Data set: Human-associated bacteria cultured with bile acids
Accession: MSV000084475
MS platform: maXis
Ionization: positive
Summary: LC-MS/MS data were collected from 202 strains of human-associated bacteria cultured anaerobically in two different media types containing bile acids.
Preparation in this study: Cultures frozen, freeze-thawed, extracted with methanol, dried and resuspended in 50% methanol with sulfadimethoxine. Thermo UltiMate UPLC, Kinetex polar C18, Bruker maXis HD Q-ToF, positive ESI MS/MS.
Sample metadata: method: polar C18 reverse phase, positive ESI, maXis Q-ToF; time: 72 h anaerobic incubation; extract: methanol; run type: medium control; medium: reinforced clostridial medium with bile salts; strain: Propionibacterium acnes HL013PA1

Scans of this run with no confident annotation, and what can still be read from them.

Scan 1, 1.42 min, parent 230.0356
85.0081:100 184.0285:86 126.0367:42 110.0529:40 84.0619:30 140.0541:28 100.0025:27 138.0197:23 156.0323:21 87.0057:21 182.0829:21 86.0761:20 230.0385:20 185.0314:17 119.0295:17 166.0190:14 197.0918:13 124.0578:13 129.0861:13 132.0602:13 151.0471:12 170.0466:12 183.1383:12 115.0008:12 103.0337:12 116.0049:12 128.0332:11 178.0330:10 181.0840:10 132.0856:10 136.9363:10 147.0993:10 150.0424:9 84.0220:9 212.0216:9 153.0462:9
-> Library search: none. No confident formula. Neutral losses: CH2O2 + H2O to 166.0190.

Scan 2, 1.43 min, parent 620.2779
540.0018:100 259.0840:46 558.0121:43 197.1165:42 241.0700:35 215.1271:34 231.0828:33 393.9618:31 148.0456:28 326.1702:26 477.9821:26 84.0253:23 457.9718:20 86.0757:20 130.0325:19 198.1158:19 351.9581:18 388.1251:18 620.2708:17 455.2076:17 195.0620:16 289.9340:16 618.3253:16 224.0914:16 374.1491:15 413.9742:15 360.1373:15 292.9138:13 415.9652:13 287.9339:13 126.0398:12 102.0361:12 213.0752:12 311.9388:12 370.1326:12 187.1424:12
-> Best ion formula, uncertain: C25H42N5O13+. This scan alone may not settle the call.

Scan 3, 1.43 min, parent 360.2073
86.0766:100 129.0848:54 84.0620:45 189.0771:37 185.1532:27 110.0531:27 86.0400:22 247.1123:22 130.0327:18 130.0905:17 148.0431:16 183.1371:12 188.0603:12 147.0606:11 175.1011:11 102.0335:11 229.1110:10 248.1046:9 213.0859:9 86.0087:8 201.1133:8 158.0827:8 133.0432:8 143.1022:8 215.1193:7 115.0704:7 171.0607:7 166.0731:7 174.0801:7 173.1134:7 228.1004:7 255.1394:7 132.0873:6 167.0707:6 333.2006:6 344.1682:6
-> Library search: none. No confident formula. Fragments with one fitting formula: 102.0335 C7H4N+.

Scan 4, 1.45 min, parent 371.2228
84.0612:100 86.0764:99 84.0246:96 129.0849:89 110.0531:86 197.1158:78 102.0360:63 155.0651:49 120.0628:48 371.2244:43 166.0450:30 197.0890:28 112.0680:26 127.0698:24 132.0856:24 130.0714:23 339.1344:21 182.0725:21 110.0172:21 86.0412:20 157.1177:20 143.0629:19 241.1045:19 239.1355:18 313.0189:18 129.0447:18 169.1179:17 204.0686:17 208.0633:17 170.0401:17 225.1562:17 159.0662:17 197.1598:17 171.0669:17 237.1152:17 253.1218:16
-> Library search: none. No confident formula. Fragments with one fitting formula: 129.0447 C8H5N2+.

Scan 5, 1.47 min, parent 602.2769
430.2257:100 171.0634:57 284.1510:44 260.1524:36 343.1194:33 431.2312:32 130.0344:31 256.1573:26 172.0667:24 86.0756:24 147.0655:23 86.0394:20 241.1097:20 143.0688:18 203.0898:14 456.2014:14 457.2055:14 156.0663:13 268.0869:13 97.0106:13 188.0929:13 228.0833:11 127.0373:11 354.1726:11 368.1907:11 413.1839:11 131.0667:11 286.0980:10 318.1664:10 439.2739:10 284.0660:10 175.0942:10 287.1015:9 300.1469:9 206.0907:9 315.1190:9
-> C24H40N7O11+; most likely C24H39N7O11 as [M+H]+. No structure assigned. This scan alone may not settle the call. (p = 0.85).
Peak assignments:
456.2014: C21H26N7O5+
354.1726: C10H24N7O7+
343.1194: C8H19N6O9+
287.1015: C15H15N2O4+
284.1510: C15H18N5O+
284.0660: C14H10N3O4+
268.0869: C18H10N3+
260.1524: C15H20N2O2+•
256.1573: C16H20N2O+•
188.0929: C9H10N5+
156.0663: C7H10NO3+
127.0373: C4H5N3O2+•

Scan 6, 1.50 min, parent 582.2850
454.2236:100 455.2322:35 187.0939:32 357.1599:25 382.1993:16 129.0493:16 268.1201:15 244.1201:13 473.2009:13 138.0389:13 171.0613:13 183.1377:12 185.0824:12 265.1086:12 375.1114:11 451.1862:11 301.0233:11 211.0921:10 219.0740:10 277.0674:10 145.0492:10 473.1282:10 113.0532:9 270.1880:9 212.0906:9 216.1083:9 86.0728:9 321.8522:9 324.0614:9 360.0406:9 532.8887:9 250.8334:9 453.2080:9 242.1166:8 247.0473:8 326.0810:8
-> Best ion formula, uncertain: C25H40N7O9+. This scan alone may not settle the call. (p = 0.66).
Structure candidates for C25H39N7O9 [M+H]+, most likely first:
CC(N)C(=O)NCC(=O)N1CCCC1C(=O)N1CC(O)CC1C(=O)NCC(=O)N1CCCC1C(=O)NC(C)C(=O)O (in silico) 0.10
other 0.90
Peak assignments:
454.2236: C15H32N7O9+
453.2080: C19H29N6O7+
270.1880: C7H24N7O4+
268.1201: C14H14N5O+
244.1201: C12H14N5O+
242.1166: C15H16NO2+
216.1083: C7H14N5O3+
211.0921: C6H15N2O6+
185.0824: C10H9N4+
183.1377: C11H19O2+
171.0613: C3H11N2O6+
145.0492: C6H9O4+
138.0389: C3H8NO5+

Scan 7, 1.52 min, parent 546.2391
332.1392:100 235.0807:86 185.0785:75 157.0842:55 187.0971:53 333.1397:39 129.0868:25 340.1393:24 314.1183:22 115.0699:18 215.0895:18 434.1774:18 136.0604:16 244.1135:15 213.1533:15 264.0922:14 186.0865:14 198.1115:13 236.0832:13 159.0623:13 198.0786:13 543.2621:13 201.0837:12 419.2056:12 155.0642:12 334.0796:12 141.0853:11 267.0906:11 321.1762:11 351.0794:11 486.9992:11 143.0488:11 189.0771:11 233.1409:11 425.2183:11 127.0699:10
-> Best ion formula, uncertain: C22H36N5O11+. This scan alone may not settle the call. (p = 0.69).
Peak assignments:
434.1774: C17H28N3O10+
419.2056: C21H29N3O6+•
351.0794: C10H15N4O10+
340.1393: C16H22NO7+
332.1392: C8H22N5O9+
321.1762: C12H25N4O6+
314.1183: C9H20N3O9+
267.0906: C19H11N2+
264.0922: C7H14N5O6+
235.0807: C9H15O7+
215.0895: C8H13N3O4+•
189.0771: C9H9N4O+
186.0865: C7H12N3O3+
185.0785: C7H11N3O3+•
143.0488: C10H7O+
136.0604: C4H10NO4+

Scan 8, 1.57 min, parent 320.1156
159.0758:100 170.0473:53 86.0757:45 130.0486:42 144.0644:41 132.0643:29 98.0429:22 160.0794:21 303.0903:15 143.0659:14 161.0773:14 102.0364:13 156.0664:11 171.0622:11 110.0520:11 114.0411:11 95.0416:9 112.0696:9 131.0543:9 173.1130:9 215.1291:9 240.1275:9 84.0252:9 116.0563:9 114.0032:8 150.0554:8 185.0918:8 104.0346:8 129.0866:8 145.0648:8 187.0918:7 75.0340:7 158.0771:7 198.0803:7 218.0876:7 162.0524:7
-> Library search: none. No confident formula. Fragments with one fitting formula: 156.0664 C7H10NO3+, 104.0346 C3H6NO3+.

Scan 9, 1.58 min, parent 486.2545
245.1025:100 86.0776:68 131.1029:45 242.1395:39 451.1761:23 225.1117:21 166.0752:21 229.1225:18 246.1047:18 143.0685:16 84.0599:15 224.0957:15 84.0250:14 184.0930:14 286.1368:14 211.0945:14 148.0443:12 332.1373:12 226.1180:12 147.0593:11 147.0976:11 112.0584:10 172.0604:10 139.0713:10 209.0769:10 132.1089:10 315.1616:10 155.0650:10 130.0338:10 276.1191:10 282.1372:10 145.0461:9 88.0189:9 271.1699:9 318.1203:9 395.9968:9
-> Best ion formula, uncertain: C21H36N5O8+. This scan alone may not settle the call. (p = 0.68).
Structure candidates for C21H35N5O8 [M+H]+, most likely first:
CC(C)CC(N)C(=O)NC(CCC(N)=O)C(=O)N1CCCC1C(=O)NC(CCC(=O)O)C(=O)O (in silico) 0.06
CCC(C)C(N)C(=O)NC(CCC(N)=O)C(=O)N1CCCC1C(=O)NC(CCC(=O)O)C(=O)O (in silico) 0.04
other 0.90
Peak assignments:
276.1191: C10H18N3O6+
271.1699: C18H23O2+
229.1225: C15H17O2+
226.1180: C10H16N3O3+
225.1117: C12H17O4+
224.0957: C14H12N2O+•
211.0945: C9H13N3O3+•
209.0769: C6H13N2O6+
184.0930: C4H14N3O5+
172.0604: C7H10NO4+
139.0713: C3H11N2O4+

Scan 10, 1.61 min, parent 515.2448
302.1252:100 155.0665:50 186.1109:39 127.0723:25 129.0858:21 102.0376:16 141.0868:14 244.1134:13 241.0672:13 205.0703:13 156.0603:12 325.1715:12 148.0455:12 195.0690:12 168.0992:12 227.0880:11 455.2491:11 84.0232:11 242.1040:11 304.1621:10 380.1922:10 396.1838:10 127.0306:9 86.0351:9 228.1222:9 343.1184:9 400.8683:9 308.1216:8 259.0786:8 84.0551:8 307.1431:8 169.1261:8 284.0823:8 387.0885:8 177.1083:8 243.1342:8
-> C21H35N6O9+; most likely C21H34N6O9 as [M+H]+. No structure assigned. This scan alone may not settle the call. (p = 0.82).
Structure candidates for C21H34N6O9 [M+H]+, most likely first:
CC(C)C(NC(=O)C(N)CC(N)=O)C(=O)N1CCCC1C(=O)NCC(=O)NC(CCC(=O)O)C(=O)O (in silico) 0.11
other 0.89
Peak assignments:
387.0885: C12H15N6O9+
325.1715: C11H25N4O7+
307.1431: C19H19N2O2+
304.1621: C11H22N5O5+
284.0823: C6H14N5O8+
242.1040: C12H12N5O+
228.1222: C11H18NO4+
205.0703: C8H13O6+
155.0665: C3H11N2O5+
84.0551: C3H6N3+

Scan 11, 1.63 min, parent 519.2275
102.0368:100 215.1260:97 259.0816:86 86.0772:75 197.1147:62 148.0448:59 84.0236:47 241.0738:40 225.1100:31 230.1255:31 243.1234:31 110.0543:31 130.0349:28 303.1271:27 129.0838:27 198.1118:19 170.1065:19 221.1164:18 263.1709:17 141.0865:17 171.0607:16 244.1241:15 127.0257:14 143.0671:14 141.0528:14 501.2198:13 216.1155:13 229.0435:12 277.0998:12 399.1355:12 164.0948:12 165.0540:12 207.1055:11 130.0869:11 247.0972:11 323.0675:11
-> Best ion formula, uncertain: C21H35N4O11+. This scan alone may not settle the call. (p = 0.55).
Peak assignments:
501.2198: C21H33N4O10+
399.1355: C12H23N4O11+
277.0998: C5H17N4O9+
263.1709: C10H23N4O4+
241.0738: C14H11NO3+•
225.1100: C10H15N3O3+•
221.1164: C13H17O3+
216.1155: C14H16O2+•
207.1055: C15H13N+•
198.1118: C10H16NO3+
197.1147: C9H15N3O2+•
171.0607: C3H11N2O6+
165.0540: C9H9O3+
164.0948: C9H12N2O+•
141.0528: C5H7N3O2+•

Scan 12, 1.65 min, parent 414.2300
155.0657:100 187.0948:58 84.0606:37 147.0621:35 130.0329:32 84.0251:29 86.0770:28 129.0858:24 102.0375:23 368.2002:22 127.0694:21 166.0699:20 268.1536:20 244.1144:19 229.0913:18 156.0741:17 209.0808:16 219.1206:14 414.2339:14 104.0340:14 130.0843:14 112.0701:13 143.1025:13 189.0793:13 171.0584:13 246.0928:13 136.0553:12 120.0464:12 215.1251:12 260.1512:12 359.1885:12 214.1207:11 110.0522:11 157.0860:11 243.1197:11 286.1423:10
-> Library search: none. No confident formula. Fragments with one fitting formula: 157.0860 C8H13O3+, 104.0340 C3H6NO3+.

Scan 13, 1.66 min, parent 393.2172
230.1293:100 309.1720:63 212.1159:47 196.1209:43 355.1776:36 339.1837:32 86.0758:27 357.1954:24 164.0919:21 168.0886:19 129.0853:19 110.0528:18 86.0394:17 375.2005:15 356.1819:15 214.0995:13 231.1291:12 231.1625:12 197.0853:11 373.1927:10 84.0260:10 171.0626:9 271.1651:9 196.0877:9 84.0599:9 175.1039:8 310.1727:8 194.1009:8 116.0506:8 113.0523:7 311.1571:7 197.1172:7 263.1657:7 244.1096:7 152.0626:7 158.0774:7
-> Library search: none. No confident formula. Neutral losses: 2 H2O to 357.1954, 3 H2O to 339.1837.

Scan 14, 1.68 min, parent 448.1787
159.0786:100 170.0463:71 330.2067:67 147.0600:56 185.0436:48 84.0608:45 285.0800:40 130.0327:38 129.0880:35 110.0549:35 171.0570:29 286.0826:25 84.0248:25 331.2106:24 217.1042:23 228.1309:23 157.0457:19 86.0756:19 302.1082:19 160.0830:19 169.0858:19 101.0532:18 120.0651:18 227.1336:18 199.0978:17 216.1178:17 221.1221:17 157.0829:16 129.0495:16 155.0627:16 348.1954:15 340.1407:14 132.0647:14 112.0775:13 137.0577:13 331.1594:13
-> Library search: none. No confident formula. Fragments with one fitting formula: 132.0647 C5H10NO3+, 120.0651 C4H10NO3+.

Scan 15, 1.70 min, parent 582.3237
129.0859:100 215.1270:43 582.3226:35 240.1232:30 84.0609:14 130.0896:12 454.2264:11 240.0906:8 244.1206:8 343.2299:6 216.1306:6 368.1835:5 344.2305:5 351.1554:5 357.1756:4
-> Composition C26H44N7O8+; not identified further. This scan alone may not settle the call.

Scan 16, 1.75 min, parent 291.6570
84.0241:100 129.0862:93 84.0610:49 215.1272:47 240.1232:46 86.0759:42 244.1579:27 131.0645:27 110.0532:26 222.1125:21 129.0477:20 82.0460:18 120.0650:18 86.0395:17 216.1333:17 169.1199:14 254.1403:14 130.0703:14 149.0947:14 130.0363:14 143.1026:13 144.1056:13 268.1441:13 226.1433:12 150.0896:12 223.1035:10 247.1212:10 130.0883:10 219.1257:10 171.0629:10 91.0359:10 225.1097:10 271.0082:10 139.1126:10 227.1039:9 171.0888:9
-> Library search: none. No confident formula.
